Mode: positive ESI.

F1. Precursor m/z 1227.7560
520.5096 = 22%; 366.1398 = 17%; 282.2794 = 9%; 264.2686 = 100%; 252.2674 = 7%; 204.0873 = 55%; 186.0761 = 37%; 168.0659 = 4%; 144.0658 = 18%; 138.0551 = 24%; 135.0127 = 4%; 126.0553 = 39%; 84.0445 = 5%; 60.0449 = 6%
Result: Assigned ions: 264.2686 C18H34N+, 204.0873 C8H14NO5+. [M+H]+ of C60H110N2O23; a weak lead is CCCCCCCCCCCCCC=CC(O)C(COC1OC(CO)C(OC2OC(COC3OC(CO)C(O)C(O)C3NC(C)=O)C(O)C(OC3OC(CO)C(O)C(O)C3O)C2O)C(O)C1O)NC(=O)CCCCCCCCCCCCCCC or something close to it. Class: Sphingolipids. Estimated probability 0.53. tR 8.8 min.
Structure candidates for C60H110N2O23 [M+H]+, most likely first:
- Gb4Cer d18:1/16:0, CCCCCCCCCCCCCC=CC(O)C(COC1OC(CO)C(OC2OC(CO)C(OC3OC(CO)C(O)C(OC4OC(CO)C(O)C(O)C4NC(C)=O)C3O)C(O)C2O)C(O)C1O)NC(=O)CCCCCCCCCCCCCCC (0.22)
- iGb4Cer d18:1/16:0, CCCCCCCCCCCCCC=CC(O)C(COC1OC(CO)C(OC2OC(CO)C(O)C(OC3OC(CO)C(O)C(OC4OC(CO)C(O)C(O)C4NC(C)=O)C3O)C2O)C(O)C1O)NC(=O)CCCCCCCCCCCCCCC (0.04)
- CCCCCCCCCCCCCC=CC(O)C(COC1OC(CO)C(OC2OC(CO)C(OC3OC(CO)C(O)C(O)C3NC(C)=O)C(OC3OC(CO)C(O)C(O)C3O)C2O)C(O)C1O)NC(=O)CCCCCCCCCCCCCCC (0.04)
- CCCCCCCCCCCCCC=CC(O)C(COC1OC(CO)C(OC2OC(COC3OC(CO)C(O)C(O)C3NC(C)=O)C(O)C(OC3OC(CO)C(O)C(O)C3O)C2O)C(O)C1O)NC(=O)CCCCCCCCCCCCCCC (0.04)
- none of these (0.66)

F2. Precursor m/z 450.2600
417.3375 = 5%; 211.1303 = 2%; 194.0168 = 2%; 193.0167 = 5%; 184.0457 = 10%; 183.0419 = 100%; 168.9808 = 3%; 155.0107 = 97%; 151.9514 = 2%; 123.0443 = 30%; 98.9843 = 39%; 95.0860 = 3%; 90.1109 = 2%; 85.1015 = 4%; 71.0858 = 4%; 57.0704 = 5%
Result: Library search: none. Candidate ion formulas, none certain: C21H41NO7P+, score 0.13. Low-mass fragments fit 123.0443 C7H7O2+, 57.0704 C4H9+. tR 8.8 min.

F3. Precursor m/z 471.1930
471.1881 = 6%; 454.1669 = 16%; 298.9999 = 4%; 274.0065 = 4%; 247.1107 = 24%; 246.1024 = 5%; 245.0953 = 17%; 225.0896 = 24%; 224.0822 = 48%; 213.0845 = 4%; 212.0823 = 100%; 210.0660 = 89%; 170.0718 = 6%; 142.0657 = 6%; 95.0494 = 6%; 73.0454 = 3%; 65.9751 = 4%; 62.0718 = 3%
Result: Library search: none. Formula: undetermined. Precursor loses NH3 to 454.1669. Low-mass fragments fit 142.0657 C10H8N+, 95.0494 C6H7O+. tR 8.8 min.

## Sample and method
Sample origin: Mus musculus
Mass spectrometer: Q Exactive
Method: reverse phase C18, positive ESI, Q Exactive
Extract: methanol-water (1:1)
Dataset: ABX 3D Mouse Plates 1-16
Repository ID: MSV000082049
